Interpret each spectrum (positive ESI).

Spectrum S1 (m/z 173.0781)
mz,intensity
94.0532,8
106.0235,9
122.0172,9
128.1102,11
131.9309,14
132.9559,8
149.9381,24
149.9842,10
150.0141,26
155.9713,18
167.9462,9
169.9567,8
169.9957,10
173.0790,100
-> Tentative composition C6H14NaO4+. This spectrum alone may not be enough to confirm it. tR 3.9 min.

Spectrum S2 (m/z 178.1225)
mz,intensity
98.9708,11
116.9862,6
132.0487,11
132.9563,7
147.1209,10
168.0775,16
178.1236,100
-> Tentative composition C11H16NO+. tR 3.9 min.

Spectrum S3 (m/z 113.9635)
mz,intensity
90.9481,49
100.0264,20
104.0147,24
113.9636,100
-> Reads as iron adduct ion (FeC2H4NO+). This scan alone may not settle the call. tR 3.5 min.

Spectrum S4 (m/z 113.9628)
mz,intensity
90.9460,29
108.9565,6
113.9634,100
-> Reads as iron adduct ion (FeC2H4NO+). This scan alone may not settle the call. tR 3.5 min.

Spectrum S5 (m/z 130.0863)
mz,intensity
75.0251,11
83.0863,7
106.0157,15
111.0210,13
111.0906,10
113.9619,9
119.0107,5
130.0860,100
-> Composition C6H12NO2+; not identified further. tR 3.8 min.

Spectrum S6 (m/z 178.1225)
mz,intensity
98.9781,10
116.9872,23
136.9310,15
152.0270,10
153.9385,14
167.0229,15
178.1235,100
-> Tentative composition C11H16NO+. This scan alone may not settle the call. tR 4.1 min.

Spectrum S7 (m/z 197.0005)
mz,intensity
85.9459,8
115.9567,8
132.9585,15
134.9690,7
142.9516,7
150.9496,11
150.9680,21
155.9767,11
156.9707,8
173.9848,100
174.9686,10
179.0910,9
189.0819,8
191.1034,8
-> Likely inorganic or metal-containing ion. This scan alone may not settle the call. tR 3.6 min.

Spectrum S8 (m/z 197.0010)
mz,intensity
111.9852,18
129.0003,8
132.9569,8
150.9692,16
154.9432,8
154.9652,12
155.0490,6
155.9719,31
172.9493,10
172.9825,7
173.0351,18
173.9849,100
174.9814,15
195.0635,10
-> Likely inorganic or metal-containing ion. tR 3.8 min.

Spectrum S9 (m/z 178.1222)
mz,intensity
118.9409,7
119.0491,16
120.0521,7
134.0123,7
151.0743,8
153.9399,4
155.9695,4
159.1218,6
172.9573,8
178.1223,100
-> Tentative composition C11H16NO+. tR 4.2 min.

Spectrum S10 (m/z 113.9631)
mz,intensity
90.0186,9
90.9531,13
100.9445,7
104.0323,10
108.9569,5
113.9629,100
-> Reads as iron adduct ion (FeC2H4NO+). This scan alone may not settle the call. tR 3.7 min.

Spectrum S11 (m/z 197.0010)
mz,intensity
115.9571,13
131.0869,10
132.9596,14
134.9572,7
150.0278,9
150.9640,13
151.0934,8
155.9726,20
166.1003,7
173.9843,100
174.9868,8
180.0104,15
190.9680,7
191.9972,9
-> Likely inorganic or metal-containing ion. This scan alone may not settle the call. tR 3.7 min.

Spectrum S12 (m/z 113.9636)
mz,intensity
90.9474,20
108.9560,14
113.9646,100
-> Reads as iron adduct ion (FeC2H4NO+). This scan alone may not settle the call. tR 3.6 min.

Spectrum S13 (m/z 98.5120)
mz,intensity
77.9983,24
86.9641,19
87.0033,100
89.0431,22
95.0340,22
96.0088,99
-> Not annotated. tR 4.0 min.

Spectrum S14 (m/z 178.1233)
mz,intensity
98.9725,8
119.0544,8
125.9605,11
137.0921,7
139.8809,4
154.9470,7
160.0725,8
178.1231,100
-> Tentative composition C11H16NO+. This scan alone may not settle the call. tR 3.7 min.

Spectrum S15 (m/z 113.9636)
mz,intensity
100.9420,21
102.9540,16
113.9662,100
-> Reads as iron adduct ion (FeC2H4NO+). This scan alone may not settle the call. tR 3.5 min.

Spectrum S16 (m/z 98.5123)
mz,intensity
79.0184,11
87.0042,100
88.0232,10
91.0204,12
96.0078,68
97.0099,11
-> No confident match or formula. tR 3.9 min.

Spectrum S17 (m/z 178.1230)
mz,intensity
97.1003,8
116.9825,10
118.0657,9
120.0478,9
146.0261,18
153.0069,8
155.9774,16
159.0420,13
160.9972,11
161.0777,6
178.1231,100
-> Tentative composition C11H16NO+. This scan alone may not settle the call. tR 3.9 min.

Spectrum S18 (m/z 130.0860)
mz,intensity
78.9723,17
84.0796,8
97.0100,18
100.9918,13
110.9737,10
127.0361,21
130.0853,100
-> Likely formula C6H11NO2 ([M+H]+, ion C6H12NO2+). tR 3.5 min.

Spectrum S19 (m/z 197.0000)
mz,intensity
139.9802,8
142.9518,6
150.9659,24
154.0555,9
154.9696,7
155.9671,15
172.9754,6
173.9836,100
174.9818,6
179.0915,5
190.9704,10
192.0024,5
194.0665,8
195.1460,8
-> Likely inorganic or metal-containing ion. This scan alone may not settle the call. tR 3.3 min.

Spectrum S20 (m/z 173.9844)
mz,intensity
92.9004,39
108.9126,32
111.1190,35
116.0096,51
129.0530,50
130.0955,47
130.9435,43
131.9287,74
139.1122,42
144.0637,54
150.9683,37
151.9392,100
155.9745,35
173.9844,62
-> Likely inorganic or metal-containing ion. This scan alone may not settle the call. tR 3.3 min.

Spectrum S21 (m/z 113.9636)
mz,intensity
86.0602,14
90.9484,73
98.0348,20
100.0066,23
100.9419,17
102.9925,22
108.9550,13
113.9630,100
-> Likely inorganic or metal-containing ion. This scan alone may not settle the call. tR 3.3 min.

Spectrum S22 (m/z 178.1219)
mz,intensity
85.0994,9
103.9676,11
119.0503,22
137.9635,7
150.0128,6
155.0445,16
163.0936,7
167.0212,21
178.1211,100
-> Composition C11H16NO+; not identified further. This scan alone may not settle the call. tR 3.9 min.

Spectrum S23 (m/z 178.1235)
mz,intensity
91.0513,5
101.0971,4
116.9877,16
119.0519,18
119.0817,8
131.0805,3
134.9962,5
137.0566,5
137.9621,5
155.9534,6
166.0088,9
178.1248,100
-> Not annotated. tR 4.0 min.

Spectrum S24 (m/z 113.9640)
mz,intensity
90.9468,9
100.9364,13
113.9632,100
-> Likely inorganic or metal-containing ion. This scan alone may not settle the call. tR 3.3 min.

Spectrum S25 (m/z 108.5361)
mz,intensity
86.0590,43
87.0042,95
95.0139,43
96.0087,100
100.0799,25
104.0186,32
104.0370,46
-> Unassigned. tR 4.1 min.

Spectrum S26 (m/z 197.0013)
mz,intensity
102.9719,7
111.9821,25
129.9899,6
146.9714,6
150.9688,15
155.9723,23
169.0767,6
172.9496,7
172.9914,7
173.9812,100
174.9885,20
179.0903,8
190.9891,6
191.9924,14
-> Likely inorganic or metal-containing ion. tR 3.3 min.

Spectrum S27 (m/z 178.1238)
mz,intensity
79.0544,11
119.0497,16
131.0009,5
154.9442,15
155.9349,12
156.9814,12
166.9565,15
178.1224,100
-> Tentative composition C11H16NO+. This scan alone may not settle the call. tR 4.1 min.

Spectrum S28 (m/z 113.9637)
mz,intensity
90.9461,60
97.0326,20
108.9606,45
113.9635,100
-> Reads as iron adduct ion (FeC2H4NO+). This scan alone may not settle the call. tR 3.4 min.

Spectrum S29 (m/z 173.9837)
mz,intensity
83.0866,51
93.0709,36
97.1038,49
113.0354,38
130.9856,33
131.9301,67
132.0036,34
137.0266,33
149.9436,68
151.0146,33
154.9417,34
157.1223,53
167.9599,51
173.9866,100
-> No annotation. tR 3.5 min.

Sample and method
MS platform: maXis
This injection: run type: pooled QC
Project: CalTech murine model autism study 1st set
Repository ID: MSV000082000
